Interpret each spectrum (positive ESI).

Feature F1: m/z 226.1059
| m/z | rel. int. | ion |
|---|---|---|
| 126.052 | 999 | C6H8NO2+ loss of C5H8O2 |
| 226.107 | 332 | C11H16NO4+ (precursor) |
| 116.068 | 199 | C5H10NO2+ loss of C6H6O2 |
| 86.095 | 157 | C5H12N+ loss of C6H4O4 |
| 127.036 | 155 | C6H7O3+ loss of C5H9NO |
| 136.074 | 84 | C8H10NO+ loss of C3H6O3 |
| 107.046 | 81 |  |
| 127.056 | 79 |  |
| 124.073 | 75 | C7H10NO+ loss of C4H6O3 |
| 70.064 | 72 | C4H8N+ loss of C7H8O4 |
| 120.078 | 70 |  |
| 134.093 | 69 |  |
| 180.099 | 67 | C10H14NO2+ loss of CH2O2 |
| 125.067 | 66 |  |
| 161.105 | 58 |  |
| 166.087 | 55 |  |
| 208.107 | 52 |  |
| 110.059 | 44 | C6H8NO+ loss of C5H8O3 |
| 140.074 | 44 |  |
| 210.073 | 43 | C10H12NO4+ loss of CH4 |
| 103.052 | 39 |  |
| 163.083 | 38 |  |
| 164.067 | 37 |  |
| 134.056 | 36 |  |
| 101.057 | 36 |  |
| 140.104 | 36 |  |
| 207.109 | 34 |  |
| 146.084 | 34 |  |
Assignment: C11H16NO4+; most likely C11H15NO4 as [M+H]+. No structure assigned. Confidence 0.79. RT 1.2 min.

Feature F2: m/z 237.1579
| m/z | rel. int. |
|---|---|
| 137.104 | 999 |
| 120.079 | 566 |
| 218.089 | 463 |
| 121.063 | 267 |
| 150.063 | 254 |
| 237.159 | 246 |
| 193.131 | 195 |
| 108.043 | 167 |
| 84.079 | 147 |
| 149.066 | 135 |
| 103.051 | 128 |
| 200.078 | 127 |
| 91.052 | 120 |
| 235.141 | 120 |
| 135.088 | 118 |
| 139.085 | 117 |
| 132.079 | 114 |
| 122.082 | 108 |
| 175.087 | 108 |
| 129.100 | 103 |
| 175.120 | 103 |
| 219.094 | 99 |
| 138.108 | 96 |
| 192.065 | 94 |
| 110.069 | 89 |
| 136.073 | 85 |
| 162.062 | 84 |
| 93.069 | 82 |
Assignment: Best ion formula, uncertain: C13H21N2O2+. The call may need more than this one scan. RT 0.8 min.

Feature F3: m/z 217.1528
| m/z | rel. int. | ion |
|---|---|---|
| 154.120 | 999 | C9H16NO+ loss of CH5NO2 |
| 200.126 | 290 | C10H18NO3+ loss of NH3 |
| 124.110 | 288 | C8H14N+ loss of C2H7NO3 |
| 130.062 | 148 |  |
| 156.103 | 146 |  |
| 172.132 | 105 | C9H18NO2+ loss of CH3NO |
| 102.052 | 96 |  |
| 119.082 | 91 |  |
| 84.080 | 89 | C5H10N+ loss of C5H11NO3 |
| 137.059 | 83 |  |
| 138.090 | 72 | C8H12NO+ loss of C2H9NO2 |
| 120.080 | 66 | C8H10N+ loss of C2H11NO3 |
| 129.097 | 65 |  |
| 70.064 | 65 | C4H8N+ loss of C6H13NO3 |
| 152.069 | 61 |  |
| 93.068 | 57 |  |
| 101.069 | 56 | C4H9N2O+ loss of C6H12O2 |
| 128.071 | 56 |  |
| 81.032 | 56 | C5H5O+ loss of C5H16N2O2 |
| 109.097 | 55 |  |
| 71.085 | 54 | C5H11+ loss of C5H10N2O3 |
| 91.051 | 49 |  |
| 134.060 | 49 |  |
| 86.094 | 47 |  |
| 145.071 | 47 |  |
| 139.038 | 43 |  |
| 174.107 | 43 |  |
| 108.078 | 42 | C7H10N+ loss of C3H11NO3 |
Assignment: Best ion formula, uncertain: C10H21N2O3+. Class: Carboxylic acids and derivatives. A better scan would help confirm this. Confidence 0.76. RT 1.1 min.

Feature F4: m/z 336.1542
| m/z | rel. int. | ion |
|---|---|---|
| 258.122 | 999 |  |
| 276.133 | 867 |  |
| 246.123 | 649 | C15H18O3+• |
| 136.073 | 607 | C8H10NO+ |
| 120.078 | 416 | C8H10N+ |
| 129.100 | 393 | C6H13N2O+ |
| 259.127 | 276 |  |
| 300.132 | 257 | C16H18N3O3+ loss of 2 H2O |
| 84.079 | 239 | C5H10N+ |
| 230.126 | 236 | C13H16N3O+ loss of C3H6O4 |
| 86.094 | 200 |  |
| 272.136 | 190 | C15H18N3O2+ loss of CH2O2 + H2O |
| 180.101 | 170 | C10H14NO2+ loss of C6H8N2O3 |
| 216.108 | 167 |  |
| 277.136 | 161 |  |
| 282.122 | 159 | C16H16N3O2+ loss of 3 H2O |
| 160.085 | 158 | C9H10N3+ loss of C7H12O5 |
| 110.071 | 156 | C5H8N3+ |
| 175.111 | 155 |  |
| 175.083 | 153 |  |
| 318.146 | 153 |  |
| 290.145 | 152 | C15H20N3O3+ loss of CH2O2 |
| 247.123 | 151 |  |
| 130.083 | 141 |  |
| 144.076 | 141 |  |
| 334.168 | 138 |  |
| 202.086 | 134 |  |
| 104.053 | 128 |  |
Assignment: C16H22N3O5+; most likely C16H21N3O5 as [M+H]+. No structure assigned. Confidence 0.82. RT 1.2 min.

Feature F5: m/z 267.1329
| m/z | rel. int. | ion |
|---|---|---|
| 265.153 | 999 |  |
| 165.100 | 821 | C9H13N2O+ loss of C4H6O3 |
| 122.069 | 594 |  |
| 120.078 | 524 |  |
| 167.081 | 322 | C8H11N2O2+ loss of C5H8O2 |
| 136.073 | 266 | C8H10NO+ loss of C5H9NO3 |
| 267.132 | 220 | C13H19N2O4+ (precursor) |
| 144.046 | 215 |  |
| 166.084 | 189 | C9H12NO2+ loss of C4H7NO2 |
| 123.090 | 186 | C7H11N2+ loss of C6H8O4 |
| 91.053 | 174 | C7H7+ loss of C6H12N2O4 |
| 101.058 | 168 | C5H9O2+ loss of C8H10N2O2 |
| 84.079 | 167 | C5H10N+ loss of C8H9NO4 |
| 168.135 | 162 | C10H18NO+ loss of C3HNO3 |
| 147.090 | 151 | C9H11N2+ loss of C4H8O4 |
| 207.110 | 127 | C11H15N2O2+ loss of C2H4O2 |
| 125.068 | 122 |  |
| 137.060 | 121 |  |
| 209.127 | 121 | C11H17N2O2+ loss of C2H2O2 |
| 251.137 | 121 |  |
| 121.064 | 115 | C8H9O+ loss of C5H10N2O3 |
| 129.100 | 115 | C6H13N2O+ loss of C7H6O3 |
| 110.068 | 109 |  |
| 265.115 | 102 |  |
| 149.059 | 99 | C9H9O2+ loss of C4H10N2O2 |
| 151.083 | 97 |  |
| 124.071 | 96 |  |
| 126.053 | 92 | C6H8NO2+ loss of C7H11NO2 |
Assignment: Best ion formula, uncertain: C13H19N2O4+. Confidence 0.65. RT 0.9 min.
Possible structures for C13H18N2O4 [M+H]+ (probability): H-Thr-Phe-OH, CC(O)C(N)C(=O)NC(Cc1ccccc1)C(=O)O, p=0.18; other, p=0.82

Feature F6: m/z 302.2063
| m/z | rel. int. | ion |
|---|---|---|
| 159.111 | 999 | C7H15N2O2+ loss of C7H13NO2 |
| 86.095 | 917 | C5H12N+ |
| 72.079 | 429 | C4H10N+ |
| 185.163 | 347 | C10H21N2O+ loss of C4H7NO3 |
| 116.069 | 340 | C5H10NO2+ loss of C9H18N2O2 |
| 300.156 | 316 |  |
| 84.080 | 312 | C5H10N+ |
| 129.101 | 298 | C6H13N2O+ loss of C8H15NO3 |
| 187.107 | 294 | C11H13N3+• |
| 158.115 | 207 | C8H16NO2+ loss of C6H12N2O2 |
| 114.090 | 185 | C6H12NO+ loss of C8H16N2O3 |
| 130.084 | 171 | C6H12NO2+ loss of C8H16N2O2 |
| 110.068 | 166 |  |
| 182.091 | 156 | C10H14O3+• |
| 245.130 | 154 |  |
| 128.066 | 137 |  |
| 203.137 | 134 | C9H19N2O3+ loss of C5H9NO |
| 100.073 | 133 | C5H10NO+ |
| 156.076 | 127 |  |
| 156.099 | 125 |  |
| 144.099 | 124 | C7H14NO2+ loss of C7H14N2O2 |
| 120.078 | 121 | C8H10N+ loss of C6H18N2O4 |
| 223.077 | 120 |  |
| 84.044 | 115 | C4H6NO+ |
| 140.104 | 114 | C8H14NO+ loss of C6H14N2O3 |
| 255.170 | 105 |  |
| 154.092 | 104 |  |
| 136.075 | 102 | C8H10NO+ loss of C6H18N2O3 |
Assignment: Best ion formula, uncertain: C14H28N3O4+. Confidence 0.52. RT 0.8 min.
Possible structures for C14H27N3O4 [M+H]+ (probability): Leu-Val-Ala, CC(C)CC(N)C(=O)NC(C(=O)NC(C)C(=O)O)C(C)C, p=0.22; Val-Leu-Ala, CC(C)CC(NC(=O)C(N)C(C)C)C(=O)NC(C)C(=O)O, p=0.04; Val-Ile-Ala, CCC(C)C(NC(=O)C(N)C(C)C)C(=O)NC(C)C(=O)O, p=0.03; Ala-Val-Ile, CCC(C)C(NC(=O)C(NC(=O)C(C)N)C(C)C)C(=O)O, p=0.03; Ile-Val-Ala, CCC(C)C(N)C(=O)NC(C(=O)NC(C)C(=O)O)C(C)C, p=0.03; other, p=0.65

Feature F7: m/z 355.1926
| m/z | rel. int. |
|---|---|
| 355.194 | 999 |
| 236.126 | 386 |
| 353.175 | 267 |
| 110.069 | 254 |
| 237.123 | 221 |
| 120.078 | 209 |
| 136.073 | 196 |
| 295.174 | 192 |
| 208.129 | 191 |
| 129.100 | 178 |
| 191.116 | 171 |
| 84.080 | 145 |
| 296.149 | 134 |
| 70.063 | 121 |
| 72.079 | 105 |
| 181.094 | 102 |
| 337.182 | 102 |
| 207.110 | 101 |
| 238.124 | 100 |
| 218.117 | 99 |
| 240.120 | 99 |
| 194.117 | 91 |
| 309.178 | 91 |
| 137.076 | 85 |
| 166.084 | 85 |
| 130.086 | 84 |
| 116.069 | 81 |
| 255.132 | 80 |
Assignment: Fragments with one fitting formula: 130.086 C6H12NO2+, 116.069 C5H10NO2+, 84.080 C5H10N+, 72.079 C4H10N+, 70.063 C4H8N+. Commonly read as 84.080 (lysine or pipecolate immonium), 70.063 (proline immonium), though other structures fit. No confident formula. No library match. RT 1.2 min.

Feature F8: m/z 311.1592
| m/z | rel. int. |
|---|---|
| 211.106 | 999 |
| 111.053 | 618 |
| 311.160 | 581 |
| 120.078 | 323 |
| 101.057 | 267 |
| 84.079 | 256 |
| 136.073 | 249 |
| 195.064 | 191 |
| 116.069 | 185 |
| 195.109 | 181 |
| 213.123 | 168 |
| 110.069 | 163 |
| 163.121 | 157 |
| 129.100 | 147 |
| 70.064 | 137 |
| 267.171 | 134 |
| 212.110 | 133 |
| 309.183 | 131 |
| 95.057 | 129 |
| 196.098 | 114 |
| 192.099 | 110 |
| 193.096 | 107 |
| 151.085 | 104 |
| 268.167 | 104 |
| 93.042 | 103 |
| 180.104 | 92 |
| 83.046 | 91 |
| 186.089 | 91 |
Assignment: Fragments with one fitting formula: 116.069 C5H10NO2+, 84.079 C5H10N+, 70.064 C4H8N+. Commonly read as 84.079 (lysine or pipecolate immonium), though other structures fit. No confident formula. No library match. RT 0.9 min.

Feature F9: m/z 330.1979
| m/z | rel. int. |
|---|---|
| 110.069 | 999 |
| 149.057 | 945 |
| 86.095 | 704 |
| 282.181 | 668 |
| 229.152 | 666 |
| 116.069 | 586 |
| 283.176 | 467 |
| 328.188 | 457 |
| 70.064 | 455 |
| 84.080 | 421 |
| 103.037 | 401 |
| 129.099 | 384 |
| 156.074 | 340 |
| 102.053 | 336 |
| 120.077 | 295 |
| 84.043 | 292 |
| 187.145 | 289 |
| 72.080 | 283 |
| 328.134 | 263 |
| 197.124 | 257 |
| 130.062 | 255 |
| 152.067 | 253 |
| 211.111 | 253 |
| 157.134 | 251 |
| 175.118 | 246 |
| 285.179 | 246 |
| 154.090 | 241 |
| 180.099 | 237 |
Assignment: Fragments with one fitting formula: 116.069 C5H10NO2+, 103.037 C4H7O3+, 86.095 C5H12N+, 84.080 C5H10N+, 84.043 C4H6NO+, 72.080 C4H10N+, 70.064 C4H8N+. Commonly read as 86.095 (leucine or isoleucine immonium), 84.080 (lysine or pipecolate immonium), 84.043 (glutamate or glutamine fragment), though other structures fit. No confident formula. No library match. RT 1.2 min.

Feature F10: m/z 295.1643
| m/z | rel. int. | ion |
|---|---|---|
| 136.074 | 999 | C8H10NO+ loss of C7H13NO3 |
| 120.079 | 555 | C8H10N+ loss of C7H13NO4 |
| 295.164 | 524 | C15H23N2O4+ (precursor) |
| 195.110 | 332 | C10H15N2O2+ loss of C5H8O2 |
| 119.047 | 230 | C8H7O+ loss of C7H16N2O3 |
| 260.100 | 181 |  |
| 293.149 | 154 |  |
| 97.074 | 145 | C5H9N2+ loss of C10H14O4 |
| 197.125 | 133 | C10H17N2O2+ loss of C5H6O2 |
| 91.052 | 128 | C7H7+ |
| 177.102 | 122 |  |
| 86.094 | 114 |  |
| 166.085 | 101 | C9H12NO2+ loss of C6H11NO2 |
| 129.100 | 95 | C6H13N2O+ loss of C9H10O3 |
| 191.116 | 94 | C11H15N2O+ loss of C4H8O3 |
| 149.106 | 90 | C9H13N2+ loss of C6H10O4 |
| 137.073 | 86 |  |
| 120.044 | 79 |  |
| 121.081 | 78 |  |
| 278.111 | 75 |  |
| 84.043 | 69 | C4H6NO+ |
| 101.057 | 68 |  |
| 186.091 | 64 |  |
| 103.054 | 63 | C8H7+ loss of C7H16N2O4 |
| 110.066 | 61 |  |
| 84.079 | 58 | C5H10N+ |
| 232.099 | 57 |  |
| 70.064 | 54 | C4H8N+ |
Assignment: [M+H]+ of C15H22N2O4; probably H-Tyr-Leu-OH, CC(C)CC(NC(=O)C(N)Cc1ccc(O)cc1)C(=O)O or a near isomer. Class: Carboxylic acids and derivatives. Confidence 0.73. RT 1.3 min.
Possible structures for C15H22N2O4 [M+H]+ (probability): H-Tyr-Ile-OH, CCC(C)C(NC(=O)C(N)Cc1ccc(O)cc1)C(=O)O, p=0.07; H-Tyr-Leu-OH, CC(C)CC(NC(=O)C(N)Cc1ccc(O)cc1)C(=O)O, p=0.06; 2-(6-aminohexanoylamino)-3-(4-hydroxyphenyl)propanoic acid, NCCCCCC(=O)NC(Cc1ccc(O)cc1)C(=O)O, p=0.03; other, p=0.84

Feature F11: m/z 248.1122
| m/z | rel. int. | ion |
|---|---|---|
| 248.113 | 999 | C11H14N5O2+ (precursor) |
| 230.102 | 760 | C11H12N5O+ loss of H2O |
| 215.078 | 602 | C10H9N5O+• |
| 217.094 | 563 | C10H11N5O+• |
| 202.070 | 530 | C9H8N5O+ loss of C2H6O |
| 158.060 | 242 |  |
| 130.063 | 174 | C9H8N+ loss of C2H6N4O2 |
| 216.082 | 165 |  |
| 182.061 | 148 |  |
| 203.077 | 138 | C9H9N5O+• |
| 149.103 | 137 |  |
| 214.069 | 130 | C10H8N5O+ loss of CH6O |
| 218.098 | 117 |  |
| 84.080 | 114 | C5H10N+ loss of C6H4N4O2 |
| 86.094 | 95 |  |
| 120.079 | 84 | C8H10N+ loss of C3H4N4O2 |
| 110.022 | 82 | C5H4NO2+ loss of C6H10N4 |
| 146.058 | 81 | C9H8NO+ loss of C2H6N4O |
| 160.074 | 75 |  |
| 172.073 | 75 |  |
| 159.059 | 74 |  |
| 116.071 | 66 |  |
| 231.107 | 66 |  |
| 161.080 | 64 | C8H9N4+ loss of C3H5NO2 |
| 151.042 | 64 |  |
| 152.052 | 63 |  |
| 113.105 | 63 |  |
| 134.059 | 62 | C8H8NO+ loss of C3H6N4O |
Assignment: Best ion formula, uncertain: C11H14N5O2+. Confidence 0.55. RT 0.9 min.
Possible structures for C11H13N5O2 [M+H]+ (probability): CC(CO)c1cn2c3nc[nH]c3c(=O)n(C)c2n1 (in silico), p=0.13; other, p=0.87

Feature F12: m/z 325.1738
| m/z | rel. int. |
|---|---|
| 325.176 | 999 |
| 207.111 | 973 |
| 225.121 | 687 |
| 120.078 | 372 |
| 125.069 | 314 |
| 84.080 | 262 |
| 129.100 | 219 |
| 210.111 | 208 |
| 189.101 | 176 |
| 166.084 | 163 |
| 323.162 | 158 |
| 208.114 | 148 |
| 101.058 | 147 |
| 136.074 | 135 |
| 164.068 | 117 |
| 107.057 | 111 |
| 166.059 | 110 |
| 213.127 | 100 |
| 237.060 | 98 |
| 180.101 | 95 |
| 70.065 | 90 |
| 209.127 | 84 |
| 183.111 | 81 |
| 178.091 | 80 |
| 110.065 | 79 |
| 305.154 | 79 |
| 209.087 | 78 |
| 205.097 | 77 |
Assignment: Fragments with one fitting formula: 84.080 C5H10N+, 70.065 C4H8N+. Commonly read as 84.080 (lysine or pipecolate immonium), though other structures fit. No confident formula. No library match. RT 1.1 min.

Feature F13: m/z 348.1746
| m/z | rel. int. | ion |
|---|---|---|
| 346.164 | 999 |  |
| 285.133 | 739 |  |
| 189.085 | 657 | C7H13N2O4+ loss of C7H13NO3 |
| 126.053 | 540 | C6H8NO2+ |
| 136.073 | 502 |  |
| 102.053 | 443 | C4H8NO2+ |
| 120.079 | 435 | C8H10N+ |
| 86.094 | 416 | C5H12N+ |
| 284.126 | 342 |  |
| 183.111 | 328 | C9H15N2O2+ loss of C5H11NO5 |
| 171.072 | 326 |  |
| 201.122 | 318 | C9H17N2O3+ loss of C5H9NO4 |
| 144.064 | 312 | C6H10NO3+ |
| 186.088 | 312 | C12H12NO+ loss of C2H14N2O6 |
| 286.141 | 279 |  |
| 129.100 | 265 | C6H13N2O+ |
| 185.081 | 260 | C12H11NO+• |
| 243.132 | 250 | C11H19N2O4+ loss of C3H7NO3 |
| 132.101 | 235 | C6H14NO2+ |
| 188.067 | 225 | C11H10NO2+ loss of C3H16N2O5 |
| 72.079 | 213 | C4H10N+ |
| 84.080 | 204 | C5H10N+ |
| 84.043 | 173 | C4H6NO+ |
| 173.127 | 169 | C8H17N2O2+ loss of C6H9NO5 |
| 116.067 | 160 |  |
| 156.102 | 154 |  |
| 246.113 | 149 |  |
| 101.057 | 142 |  |
Assignment: C14H26N3O7+; most likely C14H25N3O7 as [M+H]+. No structure assigned. Confidence 0.91. RT 0.9 min.
Possible structures for C14H25N3O7 [M+H]+ (probability): Ser-Glu-Ile, CCC(C)C(NC(=O)C(CCC(=O)O)NC(=O)C(N)CO)C(=O)O, p=0.08; Ser-Glu-Leu, CC(C)CC(NC(=O)C(CCC(=O)O)NC(=O)C(N)CO)C(=O)O, p=0.03; other, p=0.89

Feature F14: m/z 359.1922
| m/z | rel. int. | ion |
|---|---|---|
| 359.192 | 999 | C20H27N2O4+ (precursor) |
| 86.094 | 264 | C5H12N+ |
| 129.100 | 199 | C6H13N2O+ |
| 357.200 | 128 |  |
| 240.124 | 122 | C15H16N2O+• |
| 84.080 | 114 | C5H10N+ |
| 146.090 | 101 |  |
| 70.064 | 96 | C4H8N+ |
| 140.068 | 95 | C7H10NO2+ |
| 181.093 | 92 |  |
| 185.090 | 87 | C8H13N2O3+ loss of C12H14O |
| 209.088 | 85 | C10H13N2O3+ loss of C10H14O |
| 203.099 | 80 | C8H15N2O4+ loss of C12H12 |
| 110.067 | 76 |  |
| 102.053 | 76 | C4H8NO2+ |
| 116.067 | 73 |  |
| 130.085 | 71 | C6H12NO2+ |
| 136.076 | 71 |  |
| 229.149 | 63 |  |
| 132.101 | 60 | C6H14NO2+ |
| 84.043 | 60 | C4H6NO+ |
| 313.188 | 58 | C19H25N2O2+ loss of CH2O2 |
| 197.125 | 56 | C10H17N2O2+ loss of C10H10O2 |
| 232.167 | 54 | C15H22NO+ loss of C5H5NO3 |
| 341.181 | 54 | C20H25N2O3+ loss of H2O |
| 197.100 | 53 |  |
| 127.085 | 48 | C6H11N2O+ |
| 72.080 | 48 | C4H10N+ |
Assignment: Best ion formula, uncertain: C20H27N2O4+. Confidence 0.59. RT 1.1 min.

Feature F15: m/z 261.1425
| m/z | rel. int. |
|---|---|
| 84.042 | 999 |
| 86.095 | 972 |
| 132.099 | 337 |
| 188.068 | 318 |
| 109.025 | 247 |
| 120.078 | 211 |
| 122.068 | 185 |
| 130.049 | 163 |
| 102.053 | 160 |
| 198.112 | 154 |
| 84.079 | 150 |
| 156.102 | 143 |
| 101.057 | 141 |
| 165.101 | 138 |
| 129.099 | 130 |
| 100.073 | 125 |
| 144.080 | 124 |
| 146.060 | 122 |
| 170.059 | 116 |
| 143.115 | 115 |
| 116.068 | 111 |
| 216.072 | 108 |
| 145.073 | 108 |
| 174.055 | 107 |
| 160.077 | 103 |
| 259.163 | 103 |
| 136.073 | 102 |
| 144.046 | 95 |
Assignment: Best ion formula, uncertain: C11H21N2O5+. A better scan would help confirm this. RT 0.9 min.

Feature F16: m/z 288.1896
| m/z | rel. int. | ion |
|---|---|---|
| 143.116 | 999 | C7H15N2O+ loss of C6H11NO3 |
| 72.080 | 509 | C4H10N+ |
| 84.079 | 410 | C5H10N+ |
| 176.106 | 371 | C11H14NO+ loss of C2H12N2O3 |
| 129.100 | 366 | C6H13N2O+ loss of C7H13NO3 |
| 130.084 | 334 | C6H12NO2+ loss of C7H14N2O2 |
| 144.098 | 295 |  |
| 110.068 | 233 |  |
| 173.127 | 208 | C8H17N2O2+ loss of C5H9NO2 |
| 178.097 | 207 | C11H14O2+• |
| 120.078 | 192 | C8H10N+ loss of C5H16N2O4 |
| 150.125 | 189 |  |
| 86.095 | 185 | C5H12N+ |
| 136.073 | 169 |  |
| 196.107 | 157 | C11H16O3+• |
| 126.091 | 152 | C7H12NO+ loss of C6H14N2O3 |
| 135.094 | 136 |  |
| 222.110 | 132 |  |
| 70.064 | 130 | C4H8N+ |
| 96.043 | 130 | C5H6NO+ loss of C8H20N2O3 |
| 130.060 | 129 | C4H8N3O2+ loss of C9H18O2 |
| 148.110 | 129 | C10H14N+ loss of C3H12N2O4 |
| 128.070 | 127 | C6H10NO2+ loss of C7H16N2O2 |
| 112.073 | 125 |  |
| 159.089 | 124 | C10H11N2+ loss of C3H15NO4 |
| 132.096 | 123 |  |
| 192.101 | 123 |  |
| 130.049 | 122 | C5H8NO3+ loss of C8H18N2O |
Assignment: C13H26N3O4+; most likely C13H25N3O4 as [M+H]+. No structure assigned. A better scan would help confirm this. Confidence 0.80. RT 0.9 min.
Possible structures for C13H25N3O4 [M+H]+ (probability): Gly-Ile-Val, CCC(C)C(NC(=O)CN)C(=O)NC(C(=O)O)C(C)C, p=0.06; Gly-Val-Ile, CCC(C)C(NC(=O)C(NC(=O)CN)C(C)C)C(=O)O, p=0.04; Gly-Leu-Val, CC(C)CC(NC(=O)CN)C(=O)NC(C(=O)O)C(C)C, p=0.03; other, p=0.87

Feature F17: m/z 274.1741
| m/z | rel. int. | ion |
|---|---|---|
| 129.100 | 999 | C6H13N2O+ loss of C6H11NO3 |
| 72.079 | 424 |  |
| 159.089 | 380 | C10H11N2+ loss of C2H13NO4 |
| 86.094 | 307 |  |
| 84.079 | 233 | C5H10N+ loss of C7H14N2O4 |
| 144.076 | 202 | C5H10N3O2+ loss of C7H14O2 |
| 132.079 | 185 | C9H10N+ loss of C3H14N2O4 |
| 116.068 | 174 | C5H10NO2+ loss of C7H14N2O2 |
| 84.043 | 161 | C4H6NO+ loss of C8H18N2O3 |
| 103.054 | 152 | C8H7+ loss of C4H17N3O4 |
| 110.069 | 137 | C5H8N3+ loss of C7H16O4 |
| 70.064 | 134 | C4H8N+ |
| 272.164 | 126 |  |
| 130.062 | 119 |  |
| 130.106 | 119 |  |
| 128.105 | 115 | C7H14NO+ loss of C5H10N2O3 |
| 192.064 | 105 |  |
| 132.099 | 103 | C6H14NO2+ loss of C6H10N2O2 |
| 120.079 | 102 | C8H10N+ loss of C4H14N2O4 |
| 160.092 | 99 |  |
| 258.077 | 96 |  |
| 146.062 | 95 |  |
| 130.120 | 93 | C7H16NO+ loss of C5H8N2O3 |
| 231.109 | 93 |  |
| 136.073 | 92 | C8H10NO+ loss of C4H14N2O3 |
| 145.071 | 88 |  |
| 196.101 | 86 |  |
| 178.094 | 84 |  |
Assignment: Best ion formula, uncertain: C12H24N3O4+. A better scan would help confirm this. Confidence 0.67. RT 0.8 min.

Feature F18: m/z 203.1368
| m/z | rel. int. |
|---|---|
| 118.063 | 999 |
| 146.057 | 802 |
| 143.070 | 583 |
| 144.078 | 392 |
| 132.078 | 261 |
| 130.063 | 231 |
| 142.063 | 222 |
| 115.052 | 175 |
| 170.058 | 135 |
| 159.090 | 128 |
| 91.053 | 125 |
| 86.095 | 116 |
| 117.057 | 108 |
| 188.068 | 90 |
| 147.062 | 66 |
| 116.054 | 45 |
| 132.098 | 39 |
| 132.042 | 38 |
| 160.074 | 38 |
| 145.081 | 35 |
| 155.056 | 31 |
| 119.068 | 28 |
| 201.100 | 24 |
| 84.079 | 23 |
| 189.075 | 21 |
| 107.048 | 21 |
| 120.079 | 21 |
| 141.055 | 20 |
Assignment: Tentatively Ala-Leu, CC(C)CC(NC(=O)C(C)N)C(=O)O or a related isomer (C9H18N2O3, [M+H]+). RT 1.1 min.

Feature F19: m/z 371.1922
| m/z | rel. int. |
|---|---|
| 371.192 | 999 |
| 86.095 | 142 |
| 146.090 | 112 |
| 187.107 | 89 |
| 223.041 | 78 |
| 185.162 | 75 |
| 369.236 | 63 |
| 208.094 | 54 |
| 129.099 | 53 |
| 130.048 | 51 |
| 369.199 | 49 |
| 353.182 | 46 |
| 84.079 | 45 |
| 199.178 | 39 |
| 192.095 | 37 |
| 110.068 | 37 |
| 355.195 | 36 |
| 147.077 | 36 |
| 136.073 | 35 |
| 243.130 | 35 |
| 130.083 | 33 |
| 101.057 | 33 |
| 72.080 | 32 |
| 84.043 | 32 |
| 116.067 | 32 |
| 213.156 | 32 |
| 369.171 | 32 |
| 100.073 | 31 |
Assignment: Fragments with one fitting formula: 146.090 C5H12N3O2+, 130.048 C5H8NO3+, 86.095 C5H12N+, 84.079 C5H10N+, 84.043 C4H6NO+, 72.080 C4H10N+. Commonly read as 86.095 (leucine or isoleucine immonium), 84.079 (lysine or pipecolate immonium), 84.043 (glutamate or glutamine fragment), though other structures fit. No confident formula. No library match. RT 1.2 min.

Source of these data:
Species: Homo sapiens
MS platform: maXis
Method: positive polarity, maXis Q-TOF
Material: homogenized human fecal material
Title: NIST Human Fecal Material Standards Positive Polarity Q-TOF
